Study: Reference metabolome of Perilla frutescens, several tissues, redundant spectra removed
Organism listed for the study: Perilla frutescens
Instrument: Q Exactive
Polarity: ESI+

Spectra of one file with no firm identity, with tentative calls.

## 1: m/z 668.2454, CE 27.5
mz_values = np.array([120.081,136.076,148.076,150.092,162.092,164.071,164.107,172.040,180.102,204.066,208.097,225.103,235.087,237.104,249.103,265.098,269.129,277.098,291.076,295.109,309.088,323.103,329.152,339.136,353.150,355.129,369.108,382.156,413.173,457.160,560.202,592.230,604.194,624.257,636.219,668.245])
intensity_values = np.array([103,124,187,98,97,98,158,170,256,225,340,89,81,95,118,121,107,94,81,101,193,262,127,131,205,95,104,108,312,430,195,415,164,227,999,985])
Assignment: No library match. Tentative formulas, best first: C33H38N3O12+ 0.15. Neutral losses: CO2 to 624.257. By mass alone: 164.107 C10H14NO+, 150.092 C9H12NO+, 148.076 C9H10NO+, 136.076 C8H10NO+, 120.081 C8H10N+.

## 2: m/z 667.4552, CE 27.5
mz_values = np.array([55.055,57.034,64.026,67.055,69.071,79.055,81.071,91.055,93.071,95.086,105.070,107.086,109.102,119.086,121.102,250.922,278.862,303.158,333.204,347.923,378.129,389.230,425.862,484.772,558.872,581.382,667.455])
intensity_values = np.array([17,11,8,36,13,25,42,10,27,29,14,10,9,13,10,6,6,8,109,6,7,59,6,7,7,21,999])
assignment = ["C4H7+","C3H5O+","","C5H7+","C5H9+","C6H7+","C6H9+","C7H7+","C7H9+","C7H11+","C8H9+","C8H11+","C8H13+","C9H11+","C9H13+","","","C16H24NaO4+","C18H30NaO4+","","","C21H34NaO5+","","","","C34H54NaO6+ loss of C5H10O","C39H64NaO7+ (precursor)"]
Assignment: Tentative composition C39H64NaO7+.

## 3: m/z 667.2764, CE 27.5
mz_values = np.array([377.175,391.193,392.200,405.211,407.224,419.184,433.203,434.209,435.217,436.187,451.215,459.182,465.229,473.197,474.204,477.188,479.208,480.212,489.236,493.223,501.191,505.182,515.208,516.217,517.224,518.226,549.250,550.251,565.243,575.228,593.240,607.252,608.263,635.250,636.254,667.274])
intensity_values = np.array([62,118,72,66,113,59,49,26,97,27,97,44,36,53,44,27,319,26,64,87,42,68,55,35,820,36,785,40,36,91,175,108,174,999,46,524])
assignment = ["C24H25O4+","C26H23N4+","","","","","","","C27H31O5+","","C28H27N4O2+","","","","C27H28N3O5+","","","","","","C30H29O7+","","","","","","","","","","C34H33N4O6+ loss of C3H6O2","","C35H36N4O6+•","C36H35N4O7+ loss of CH4O","","C37H39N4O8+ (precursor)"]
Assignment: Likely formula C37H38N4O8 ([M+H]+, ion C37H39N4O8+). Likely class: Tetrapyrroles and derivatives. (p = 0.89)

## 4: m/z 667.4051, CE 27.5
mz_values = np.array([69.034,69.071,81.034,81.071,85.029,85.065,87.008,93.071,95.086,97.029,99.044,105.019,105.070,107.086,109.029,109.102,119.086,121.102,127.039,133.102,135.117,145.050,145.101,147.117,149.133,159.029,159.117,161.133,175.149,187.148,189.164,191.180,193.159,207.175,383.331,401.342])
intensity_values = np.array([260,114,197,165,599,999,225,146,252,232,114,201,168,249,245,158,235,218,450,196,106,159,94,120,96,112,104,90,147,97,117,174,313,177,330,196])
assignment = ["C4H5O+","C5H9+","C5H5O+","C6H9+","C4H5O2+","C5H9O+","C3H3O3+","C7H9+","C7H11+","C5H5O2+","C5H7O2+","C3H5O4+","C8H9+","C8H11+","C6H5O2+","C8H13+","C9H11+","C9H13+","C6H7O3+","C10H13+","C10H15+","C6H9O4+","C11H13+","C11H15+","C11H17+","C6H7O5+","C12H15+","C12H17+","C13H19+","C14H19+","C14H21+","C14H23+","C13H21O+","C14H23O+","C27H43O+","C27H45O2+"]
Assignment: Likely formula C36H58O11 ([M+H]+, ion C36H59O11+). (p = 0.86)

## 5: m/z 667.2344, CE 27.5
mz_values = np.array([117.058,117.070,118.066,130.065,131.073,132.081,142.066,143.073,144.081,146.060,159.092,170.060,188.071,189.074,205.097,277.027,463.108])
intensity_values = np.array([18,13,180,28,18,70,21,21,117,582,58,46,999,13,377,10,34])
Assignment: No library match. Tentative formulas, best first: C30H39N2O15+ 0.58. Under C30H39N2O15+: peaks explained: 205.097 C11H13N2O2+, 188.071 C11H10NO2+, 170.060 C11H8NO+, 159.092 C10H11N2+, 146.060 C9H8NO+, 144.081 C10H10N+, 132.081 C9H10N+, 118.066 C8H8N+.

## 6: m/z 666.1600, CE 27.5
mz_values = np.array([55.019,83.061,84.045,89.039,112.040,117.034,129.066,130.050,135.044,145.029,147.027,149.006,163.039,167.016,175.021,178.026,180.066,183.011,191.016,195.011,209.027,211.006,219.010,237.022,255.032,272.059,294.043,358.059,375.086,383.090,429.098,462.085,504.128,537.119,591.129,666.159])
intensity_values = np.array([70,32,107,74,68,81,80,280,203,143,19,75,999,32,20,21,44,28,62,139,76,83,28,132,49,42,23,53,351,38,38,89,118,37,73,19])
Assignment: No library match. No confident formula. By mass alone: 130.050 C5H8NO3+, 129.066 C5H9N2O2+, 112.040 C5H6NO2+, 89.039 C7H5+, 84.045 C4H6NO+.

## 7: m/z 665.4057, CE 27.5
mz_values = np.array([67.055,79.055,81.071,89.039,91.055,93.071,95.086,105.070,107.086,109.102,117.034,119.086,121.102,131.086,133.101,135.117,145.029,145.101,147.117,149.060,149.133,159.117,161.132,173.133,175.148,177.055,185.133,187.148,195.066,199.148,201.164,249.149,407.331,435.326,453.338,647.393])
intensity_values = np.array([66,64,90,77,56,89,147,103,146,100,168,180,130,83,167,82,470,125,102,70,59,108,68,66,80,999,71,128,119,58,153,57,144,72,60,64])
assignment = ["C5H7+","C6H7+","C6H9+","C7H5+","C7H7+","C7H9+","C7H11+","C8H9+","C8H11+","C8H13+","C8H5O+","C9H11+","C9H13+","C10H11+","C10H13+","C10H15+","C9H5O2+","C11H13+","C11H15+","C9H9O2+","C11H17+","C12H15+","C12H17+","C13H17+","C13H19+","C10H9O3+","C14H17+","C14H19+","C10H11O4+","C15H19+","C15H21+","C15H21O3+","C29H43O+","C30H43O2+","C30H45O3+",""]
Assignment: Likely formula C40H56O8 ([M+H]+, ion C40H57O8+). Likely class: Prenol lipids. (p = 0.97).
Candidates for C40H56O8 [M+H]+, with the chance of each: 0.14 3-O-trans-Feruloyleuscaphic acid, COc1cc(C=CC(=O)OC2C(O)CC3(C)C(CCC4(C)C3CC=C3C5C(C(=O)O)(CCC(C)C5(C)O)CCC34C)C2(C)C)ccc1O; 0.03 COc1cc(C=CC(=O)OCC2(C)C(O)C(O)CC3(C)C2CCC2(C)C3CC=C3C4CC(C)(C)CCC4(C(=O)O)CCC32C)ccc1O (in silico); 0.83 something else

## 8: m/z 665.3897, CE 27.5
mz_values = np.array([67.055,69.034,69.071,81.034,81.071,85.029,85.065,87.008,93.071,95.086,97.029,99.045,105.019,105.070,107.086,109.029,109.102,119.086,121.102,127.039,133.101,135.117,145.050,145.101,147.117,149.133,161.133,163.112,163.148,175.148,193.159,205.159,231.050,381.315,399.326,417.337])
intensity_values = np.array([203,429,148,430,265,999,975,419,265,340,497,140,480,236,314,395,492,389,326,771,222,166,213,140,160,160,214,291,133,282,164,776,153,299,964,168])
assignment = ["C5H7+","C4H5O+","C5H9+","C5H5O+","C6H9+","C4H5O2+","C5H9O+","C3H3O3+","C7H9+","C7H11+","C5H5O2+","C5H7O2+","C3H5O4+","C8H9+","C8H11+","C6H5O2+","C8H13+","C9H11+","C9H13+","C6H7O3+","C10H13+","C10H15+","C6H9O4+","C11H13+","C11H15+","C11H17+","C12H17+","C11H15O+","C12H19+","C13H19+","C13H21O+","C14H21O+","C9H11O7+","C27H41O+","C27H43O2+","C27H45O3+"]
Assignment: Likely formula C36H56O11 ([M+H]+, ion C36H57O11+). (p = 0.84)
